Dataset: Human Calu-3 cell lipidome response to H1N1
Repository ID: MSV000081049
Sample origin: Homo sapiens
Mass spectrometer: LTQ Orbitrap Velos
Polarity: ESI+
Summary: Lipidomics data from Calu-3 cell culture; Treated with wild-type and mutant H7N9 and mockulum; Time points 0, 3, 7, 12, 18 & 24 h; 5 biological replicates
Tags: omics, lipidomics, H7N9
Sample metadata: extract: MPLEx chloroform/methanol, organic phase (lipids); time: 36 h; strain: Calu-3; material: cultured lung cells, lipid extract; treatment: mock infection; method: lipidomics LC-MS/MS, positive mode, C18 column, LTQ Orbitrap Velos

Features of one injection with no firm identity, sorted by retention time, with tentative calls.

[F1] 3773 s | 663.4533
{Ion at 439.203, int. 61 <C26H32O4P+> | Ion at 495.265, int. 760 <C30H40O4P+> | Ion at 551.328, int. 999 <C34H48O4P+> | Ion at 607.390, int. 441 <C38H56O4P+ (loss of C4H8)> | Ion at 663.453, int. 66 <precursor>}
Interpretation: [M+H]+ of C42H63O4P, probably Tris(2,4-di-tert-butylphenyl)phosphate, CC(C)(C)c1ccc(OP(=O)(Oc2ccc(C(C)(C)C)cc2C(C)(C)C)Oc2ccc(C(C)(C)C)cc2C(C)(C)C)c(C(C)(C)C)c1. Likely class: Organic phosphoric acids and derivatives. Estimated probability 0.80.
Candidates for C42H63O4P [M+H]+, with the chance of each: Tris(2,4-di-tert-butylphenyl)phosphate, CC(C)(C)c1ccc(OP(=O)(Oc2ccc(C(C)(C)C)cc2C(C)(C)C)Oc2ccc(C(C)(C)C)cc2C(C)(C)C)c(C(C)(C)C)c1, p=0.80; tris(3,5-ditert-butylphenyl) phosphate, CC(C)(C)c1cc(OP(=O)(Oc2cc(C(C)(C)C)cc(C(C)(C)C)c2)Oc2cc(C(C)(C)C)cc(C(C)(C)C)c2)cc(C(C)(C)C)c1, p=0.04; not listed, p=0.16

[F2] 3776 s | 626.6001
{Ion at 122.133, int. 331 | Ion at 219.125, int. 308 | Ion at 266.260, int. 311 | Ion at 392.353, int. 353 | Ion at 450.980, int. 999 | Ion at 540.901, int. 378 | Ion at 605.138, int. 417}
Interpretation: Tentative composition C39H78NO4+. The selected precursor is its M+2 isotope peak.

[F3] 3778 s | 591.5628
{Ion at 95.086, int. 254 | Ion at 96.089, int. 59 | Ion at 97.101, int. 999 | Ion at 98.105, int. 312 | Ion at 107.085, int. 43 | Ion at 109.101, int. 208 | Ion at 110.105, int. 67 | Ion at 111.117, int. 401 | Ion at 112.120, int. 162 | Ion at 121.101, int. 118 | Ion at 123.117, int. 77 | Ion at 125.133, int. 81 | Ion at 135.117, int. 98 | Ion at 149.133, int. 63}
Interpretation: By mass alone: 149.133 C11H17+, 135.117 C10H15+, 125.133 C9H17+, 123.117 C9H15+, 121.101 C9H13+, 111.117 C8H15+, 109.101 C8H13+, 97.101 C7H13+, 95.086 C7H11+.

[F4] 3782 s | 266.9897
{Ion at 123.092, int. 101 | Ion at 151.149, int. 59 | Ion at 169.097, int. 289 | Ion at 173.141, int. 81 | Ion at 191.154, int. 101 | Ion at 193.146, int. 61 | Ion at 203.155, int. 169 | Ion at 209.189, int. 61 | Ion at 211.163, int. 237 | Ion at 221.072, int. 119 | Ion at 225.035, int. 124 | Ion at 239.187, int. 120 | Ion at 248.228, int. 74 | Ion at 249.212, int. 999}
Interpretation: Reads as inorganic or metal-containing ion. A better scan would help confirm this. Estimated probability 0.78.

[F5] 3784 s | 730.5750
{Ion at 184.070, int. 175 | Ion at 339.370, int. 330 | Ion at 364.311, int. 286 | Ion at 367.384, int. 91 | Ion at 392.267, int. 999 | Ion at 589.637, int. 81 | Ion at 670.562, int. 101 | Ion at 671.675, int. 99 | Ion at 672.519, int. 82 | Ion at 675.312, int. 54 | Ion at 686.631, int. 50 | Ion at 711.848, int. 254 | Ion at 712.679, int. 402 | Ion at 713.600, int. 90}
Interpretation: Tentative composition C41H81NO7P+. Likely class: Glycerophospholipids. Estimated probability 0.81.

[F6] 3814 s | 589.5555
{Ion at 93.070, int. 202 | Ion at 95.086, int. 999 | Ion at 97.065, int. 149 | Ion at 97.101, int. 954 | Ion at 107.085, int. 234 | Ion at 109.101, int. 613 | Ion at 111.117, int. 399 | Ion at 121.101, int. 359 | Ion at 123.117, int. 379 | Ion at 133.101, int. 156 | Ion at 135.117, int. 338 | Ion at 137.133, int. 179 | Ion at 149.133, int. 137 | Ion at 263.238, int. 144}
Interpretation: Formula candidates: C39H73O3+ (94% of fragment height). Under C39H73O3+: fragment formulas: 263.238 C18H31O+, 149.133 C11H17+, 137.133 C10H17+, 135.117 C10H15+, 133.101 C10H13+, 123.117 C9H15+, 121.101 C9H13+, 111.117 C8H15+, 109.101 C8H13+, 107.085 C8H11+, 97.101 C7H13+, 97.065 C6H9O+, 95.086 C7H11+, 93.070 C7H9+.

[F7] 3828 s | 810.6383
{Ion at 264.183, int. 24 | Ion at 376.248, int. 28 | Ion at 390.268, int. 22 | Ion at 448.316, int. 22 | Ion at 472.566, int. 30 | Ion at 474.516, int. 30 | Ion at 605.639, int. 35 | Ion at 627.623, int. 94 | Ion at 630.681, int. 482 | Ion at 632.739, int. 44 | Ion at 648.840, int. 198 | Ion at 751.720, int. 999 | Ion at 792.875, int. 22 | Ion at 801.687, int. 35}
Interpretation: Tentative composition C47H89NO7P+. A better scan would help confirm this. Some main peaks are unassigned, so the spectrum may be mixed.

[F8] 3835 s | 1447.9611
{Ion at 95.086, int. 60 <C7H11+> | Ion at 109.101, int. 48 <C8H13+> | Ion at 121.101, int. 39 | Ion at 123.117, int. 25 | Ion at 135.117, int. 39 | Ion at 176.992, int. 34 | Ion at 237.221, int. 27 | Ion at 256.958, int. 100 <C3H8NaO8P2+> | Ion at 263.236, int. 38 | Ion at 274.969, int. 999 <C3H10NaO9P2+> | Ion at 573.487, int. 279 | Ion at 575.503, int. 140 | Ion at 599.503, int. 139 | Ion at 601.518, int. 282}
Interpretation: Tentative composition C79H142NaO17P2+. Estimated probability 0.66.

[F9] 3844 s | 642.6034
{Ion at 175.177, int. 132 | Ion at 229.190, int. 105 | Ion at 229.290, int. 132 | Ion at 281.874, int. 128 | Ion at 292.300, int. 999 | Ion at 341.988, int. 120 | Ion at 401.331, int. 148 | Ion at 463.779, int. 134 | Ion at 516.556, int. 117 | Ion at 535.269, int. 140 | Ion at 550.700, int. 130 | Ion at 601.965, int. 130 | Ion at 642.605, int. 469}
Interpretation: The ion is C39H80NO5+.

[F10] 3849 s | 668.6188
{Ion at 97.100, int. 29 | Ion at 178.977, int. 32 | Ion at 212.826, int. 28 | Ion at 282.278, int. 43 | Ion at 283.263, int. 257 <C18H35O2+> | Ion at 300.292, int. 60 | Ion at 311.294, int. 999 <C20H39O2+> | Ion at 312.298, int. 325 | Ion at 313.299, int. 155 | Ion at 318.297, int. 42 | Ion at 327.175, int. 32 | Ion at 329.174, int. 46 | Ion at 635.982, int. 36 | Ion at 650.647, int. 178}
Interpretation: Tentative composition C41H82NO5+.

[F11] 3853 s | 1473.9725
{Ion at 95.086, int. 57 <C7H11+> | Ion at 109.101, int. 48 <C8H13+> | Ion at 121.101, int. 27 | Ion at 123.116, int. 30 | Ion at 176.992, int. 38 | Ion at 195.002, int. 27 | Ion at 256.958, int. 101 <C3H8NaO8P2+> | Ion at 263.236, int. 53 <C18H31O+> | Ion at 265.251, int. 26 | Ion at 274.969, int. 999 <C3H10NaO9P2+> | Ion at 599.503, int. 361 | Ion at 601.518, int. 423 | Ion at 875.468, int. 26 | Ion at 1298.126, int. 27}
Interpretation: Probably CL 72:7, C81H144O17P2, as [M+Na]+. Estimated probability 0.73.

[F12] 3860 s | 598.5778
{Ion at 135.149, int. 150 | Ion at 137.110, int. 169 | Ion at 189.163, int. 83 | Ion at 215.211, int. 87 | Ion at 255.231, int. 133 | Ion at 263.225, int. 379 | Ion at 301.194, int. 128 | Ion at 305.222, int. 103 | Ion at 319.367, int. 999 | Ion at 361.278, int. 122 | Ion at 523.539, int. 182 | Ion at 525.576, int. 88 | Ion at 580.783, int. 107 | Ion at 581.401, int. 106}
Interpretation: Tentative composition C37H76NO4+.

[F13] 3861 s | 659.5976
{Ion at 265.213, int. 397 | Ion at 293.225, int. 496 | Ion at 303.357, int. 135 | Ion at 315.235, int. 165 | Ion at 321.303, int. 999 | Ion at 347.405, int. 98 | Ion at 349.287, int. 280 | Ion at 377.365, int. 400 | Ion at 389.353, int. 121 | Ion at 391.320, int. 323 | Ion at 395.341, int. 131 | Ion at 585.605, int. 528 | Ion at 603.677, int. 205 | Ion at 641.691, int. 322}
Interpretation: Tentative composition C43H79O4+.

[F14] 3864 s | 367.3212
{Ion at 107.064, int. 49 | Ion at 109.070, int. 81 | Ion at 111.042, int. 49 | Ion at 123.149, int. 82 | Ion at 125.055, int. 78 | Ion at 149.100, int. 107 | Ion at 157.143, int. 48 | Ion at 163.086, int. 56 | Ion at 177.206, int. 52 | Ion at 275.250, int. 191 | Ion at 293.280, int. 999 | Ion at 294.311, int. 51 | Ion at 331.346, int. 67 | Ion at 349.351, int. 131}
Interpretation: The ion is C23H43O3+. A better scan would help confirm this.

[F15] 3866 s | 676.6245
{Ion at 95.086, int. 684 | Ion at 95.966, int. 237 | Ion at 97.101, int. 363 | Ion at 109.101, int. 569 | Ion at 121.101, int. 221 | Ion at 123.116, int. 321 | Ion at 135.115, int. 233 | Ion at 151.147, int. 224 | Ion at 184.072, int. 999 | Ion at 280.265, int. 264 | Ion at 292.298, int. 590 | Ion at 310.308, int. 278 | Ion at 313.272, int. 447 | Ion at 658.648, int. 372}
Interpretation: By mass alone: 123.116 C9H15+, 121.101 C9H13+, 109.101 C8H13+, 97.101 C7H13+, 95.086 C7H11+.
